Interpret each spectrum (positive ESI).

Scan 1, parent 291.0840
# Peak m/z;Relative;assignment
72.0812;128;C4H10N+
82.0654;80;C5H8N+
84.0446;999;C4H6NO+
85.0479;300;
101.0711;112;C4H9N2O+
116.0708;75;C5H10NO2+
128.0708;438;C6H10NO2+
130.0501;155;C5H8NO3+
144.0658;923;C6H10NO3+
145.0693;589;
161.0924;378;C6H13N2O3+
162.0963;262;
173.0926;74;C7H13N2O3+
173.1288;211;
174.1325;101;
255.0978;65;
273.1082;57;
291.0832;203;C10H15N2O8+ (precursor)
Result: Best ion formula, uncertain: C10H15N2O8+. This ion alone may not settle the call. RT = 106 s

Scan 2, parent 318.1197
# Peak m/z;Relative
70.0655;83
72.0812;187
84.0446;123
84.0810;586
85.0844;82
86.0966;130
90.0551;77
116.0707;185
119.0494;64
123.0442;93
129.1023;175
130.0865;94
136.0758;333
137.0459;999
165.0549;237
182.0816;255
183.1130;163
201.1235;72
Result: By mass alone: 137.0459 C5H5N4O+, 136.0758 C8H10NO+, 130.0865 C6H12NO2+, 129.1023 C6H13N2O+, 123.0442 C7H7O2+, 116.0707 C5H10NO2+, 90.0551 C3H8NO2+, 86.0966 C5H12N+, 84.0810 C5H10N+, 84.0446 C4H6NO+, 72.0812 C4H10N+, 70.0655 C4H8N+. Often a marker: 136.0758 (tyrosine immonium), 84.0810 (lysine or pipecolate immonium); isomers are possible. Ranked ion formulas (unconfirmed): C14H16N5O4+, score 0.33; C14H24NO3S2+, score 0.18. RT = 117 s

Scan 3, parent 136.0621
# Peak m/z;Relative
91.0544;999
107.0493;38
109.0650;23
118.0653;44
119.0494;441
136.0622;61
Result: Composition C5H6N5+; not identified further. Some main peaks are unassigned, so the spectrum may be mixed. RT = 125 s

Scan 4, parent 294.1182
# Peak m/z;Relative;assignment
70.0655;412;C4H8N+
81.0338;264;C5H5O+
84.0446;278;C4H6NO+
84.0810;999;C5H10N+
86.0966;285;C5H12N+
97.0285;273;C5H5O2+
98.0602;293;C5H8NO+
111.0442;445;C6H7O2+
120.0809;524;C8H10N+
129.1024;615;
130.0864;287;C6H12NO2+
133.0320;222;
147.1130;270;
194.0814;305;C10H12NO3+
258.0976;692;C11H16NO6+
276.1079;673;C11H18NO7+
276.1440;221;
294.1213;241;C11H20NO8+ (precursor)
Result: Best ion formula, uncertain: C11H20NO8+. RT = 102 s

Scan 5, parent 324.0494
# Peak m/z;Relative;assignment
81.0337;46;C5H5O+
84.0446;178;C4H6NO+
85.0478;78;
97.0285;110;C5H5O2+
98.0319;74;
112.0506;999;C4H6N3O+
130.0500;200;C5H8NO3+
131.0535;135;C6H11OS+
135.0635;40;
163.0587;52;
207.0482;39;
208.0605;41;
209.0640;189;
226.0908;59;
253.0539;34;
271.0641;100;
288.0906;93;
289.0744;33;
Result: Likely formula C9H13N3O8S ([M+H]+, ion C9H14N3O8S+). RT = 121 s.
Possible structures for C9H13N3O8S [M+H]+ (probability): Nc1ccn(C2OC(COS(=O)(=O)O)C(O)C2O)c(=O)n1, p=0.39 | something else, p=0.61

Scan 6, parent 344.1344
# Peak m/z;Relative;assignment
70.0655;519;C4H8N+
97.0285;148;C5H5O2+
107.0492;200;C7H7O+
119.0493;204;C8H7O+
123.0442;353;C7H7O2+
136.0759;452;C8H10NO+
147.0443;189;C9H7O2+
148.0758;399;C9H10NO+
165.0549;404;C9H9O3+
169.1337;110;
182.0814;284;C9H12NO3+
183.1494;107;
184.1530;120;
194.0813;125;C10H12NO3+
225.9676;117;
280.1178;480;C14H18NO5+
308.1126;680;C15H18NO6+
326.1235;999;C15H20NO7+
Result: [M+H]+ of C15H21NO8; probably N-Fructosyl tyrosine, O=C(O)C(Cc1ccc(O)cc1)NCC1(O)OC(CO)C(O)C1O or a near isomer. Likely class: Carboxylic acids and derivatives. RT = 128 s.
Possible structures for C15H21NO8 [M+H]+ (probability): N-Fructosyl tyrosine, O=C(O)C(Cc1ccc(O)cc1)NCC1(O)OC(CO)C(O)C1O, p=0.17 | N-(1-deoxy-fructopyranos-1-yl)-tyrosine betaine, O=C(O)C(Cc1ccc(O)cc1)NCC1(O)OCC(O)C(O)C1O, p=0.15 | O=C(O)C(Cc1ccc(O)cc1)NCC(=O)C(O)C(O)C(O)CO, p=0.03 | something else, p=0.65

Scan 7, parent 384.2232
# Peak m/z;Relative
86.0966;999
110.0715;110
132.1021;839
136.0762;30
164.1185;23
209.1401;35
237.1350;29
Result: By mass alone: 132.1021 C6H14NO2+, 86.0966 C5H12N+. Often a marker: 86.0966 (leucine or isoleucine immonium); isomers are possible. Ranked ion formulas (unconfirmed): C16H34NO9+, score 0.51. RT = 115 s

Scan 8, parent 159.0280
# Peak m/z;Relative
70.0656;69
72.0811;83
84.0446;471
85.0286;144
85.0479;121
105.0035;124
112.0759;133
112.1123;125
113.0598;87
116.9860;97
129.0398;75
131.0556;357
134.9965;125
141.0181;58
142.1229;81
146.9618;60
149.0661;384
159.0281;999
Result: Reads as inorganic or metal-containing ion. A better scan would help confirm this. RT = 116 s

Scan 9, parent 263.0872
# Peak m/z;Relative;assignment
70.0291;44;C3H4NO+
74.0240;346;C2H4NO2+
84.0446;999;C4H6NO+
86.0602;131;C4H8NO+
86.0966;51;C5H12N+
88.0395;540;C3H6NO2+
98.0602;144;C5H8NO+
102.0551;63;C4H8NO2+
115.0868;335;C5H11N2O+
116.0344;270;C4H6NO3+
130.0501;374;C5H8NO3+
134.0449;779;C4H8NO4+
148.0606;47;C5H10NO4+
182.0451;92;C8H8NO4+
200.0556;139;C8H10NO5+
227.1394;83;
246.0610;83;C9H12NO7+
263.0877;127;C9H15N2O7+ (precursor)
Result: [M+H]+ of C9H14N2O7; best candidate, uncertain: Glutamylaspartate, NC(CCC(=O)NC(CC(=O)O)C(=O)O)C(=O)O. Likely class: Carboxylic acids and derivatives. RT = 113 s.
Possible structures for C9H14N2O7 [M+H]+ (probability): Glutamylaspartate, NC(CCC(=O)NC(CC(=O)O)C(=O)O)C(=O)O, p=0.66 | something else, p=0.34

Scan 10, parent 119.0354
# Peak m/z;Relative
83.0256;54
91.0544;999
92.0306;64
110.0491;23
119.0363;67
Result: Composition C5H3N4+; not identified further. This ion alone may not settle the call. Some main peaks are unassigned, so the spectrum may be mixed. RT = 115 s

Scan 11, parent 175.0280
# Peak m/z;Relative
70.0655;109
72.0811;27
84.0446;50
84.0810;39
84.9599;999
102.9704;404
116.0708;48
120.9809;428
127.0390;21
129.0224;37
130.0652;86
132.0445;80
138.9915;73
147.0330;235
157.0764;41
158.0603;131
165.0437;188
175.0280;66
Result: Reads as calcium adduct ion (CaC5H11O4+). RT = 116 s

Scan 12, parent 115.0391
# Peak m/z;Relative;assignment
72.9374;25;
73.0400;26;
74.9380;22;
85.0286;24;
87.0079;108;C3H3O3+
87.0443;955;C4H7O2+
97.0286;66;C5H5O2+
98.0238;31;
115.0392;999;C5H7O3+ (precursor)
Result: Likely formula C5H6O3 ([M+H]+, ion C5H7O3+). RT = 126 s.
Possible structures for C5H6O3 [M+H]+ (probability): 2,3-dihydro-1,4-dioxepin-5-one, O=C1C=COCCO1, p=0.10 | 2H-pyran-4,5-diol, OC1=CCOC=C1O, p=0.03 | something else, p=0.87

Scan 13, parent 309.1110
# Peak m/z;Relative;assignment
84.0446;462;C4H6NO+
96.0446;97;C5H6NO+
97.0286;217;C5H5O2+
114.0551;193;C5H8NO2+
130.0501;999;C5H8NO3+
138.0552;131;C7H8NO2+
142.0501;161;C6H8NO3+
145.0320;136;C6H9O2S+
147.0765;119;C5H11N2O3+
152.0708;91;C8H10NO2+
163.0425;186;C6H11O3S+
180.0659;331;C9H10NO3+
184.0607;204;C8H10NO4+
202.0713;106;C8H12NO5+
208.0608;155;C10H10NO4+
225.0874;108;C10H13N2O4+
226.0714;302;C10H12NO5+
309.1124;153;C11H21N2O6S+ (precursor)
Result: Best ion formula, uncertain: C11H21N2O6S+. RT = 106 s.
Possible structures for C11H20N2O6S [M+H]+ (probability): CSCC(O)C(O)C(=O)CNC(CCC(N)=O)C(=O)O (in silico), p=0.12 | something else, p=0.88

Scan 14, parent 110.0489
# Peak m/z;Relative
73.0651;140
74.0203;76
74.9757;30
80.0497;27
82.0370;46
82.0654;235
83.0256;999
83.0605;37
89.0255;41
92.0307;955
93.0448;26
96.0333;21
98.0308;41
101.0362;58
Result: Not annotated. RT = 124 s

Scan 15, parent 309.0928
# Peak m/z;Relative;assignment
76.0219;437;
81.0338;350;C5H5O+
84.0446;345;C4H6NO+
87.0555;643;C3H7N2O+
96.0445;224;C5H6NO+
97.0285;390;C5H5O2+
108.0445;405;C6H6NO+
122.0602;436;C7H8NO+
130.0500;361;C5H8NO3+
133.0608;212;C4H9N2O3+
150.0553;215;C8H8NO2+
152.0345;401;C7H6NO3+
165.0663;204;C8H9N2O2+
166.0502;425;C8H8NO3+
194.0450;784;C9H8NO4+
211.0716;999;C9H11N2O4+
273.0719;883;C10H13N2O7+
309.0920;229;C10H17N2O9+ (precursor)
Result: Likely formula C10H16N2O9 ([M+H]+, ion C10H17N2O9+). RT = 118 s.
Possible structures for C10H16N2O9 [M+H]+ (probability): NC(=O)CC(NC(=O)C1OC(O)C(O)C(O)C1O)C(=O)O (in silico), p=0.15 | something else, p=0.85

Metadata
Source: Solanum lycopersicum
MS platform: Q Exactive
Extract: methanol-water (1:1)
Method: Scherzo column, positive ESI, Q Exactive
Material: Mesocarp
Dataset: Tomato Endophyte Positive Mode
